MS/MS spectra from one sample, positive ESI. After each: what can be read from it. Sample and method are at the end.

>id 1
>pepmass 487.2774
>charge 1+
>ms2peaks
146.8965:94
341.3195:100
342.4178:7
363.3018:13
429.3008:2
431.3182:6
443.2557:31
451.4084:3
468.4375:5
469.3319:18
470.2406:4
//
Tentative composition C23H45NaO7P+. This scan alone may not settle the call. tR 9.0 min.

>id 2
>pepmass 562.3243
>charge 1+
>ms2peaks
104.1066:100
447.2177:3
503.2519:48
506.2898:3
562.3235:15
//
Tentatively the lipid LPC 18:0 (C26H54NO7P, [M+K]+). (p = 0.69). tR 9.0 min.
Peak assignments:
104.1066 C5H14NO+
503.2519 C23H45KO7P+
562.3235 precursor

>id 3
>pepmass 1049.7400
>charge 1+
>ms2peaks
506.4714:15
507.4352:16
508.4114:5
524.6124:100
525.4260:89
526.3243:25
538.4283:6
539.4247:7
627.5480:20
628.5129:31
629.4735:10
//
Tentative composition C52H109N2O14P2+. The selected precursor is its M+2 isotope peak. tR 9.0 min.

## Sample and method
Acquired on: LTQ Velos ETD
This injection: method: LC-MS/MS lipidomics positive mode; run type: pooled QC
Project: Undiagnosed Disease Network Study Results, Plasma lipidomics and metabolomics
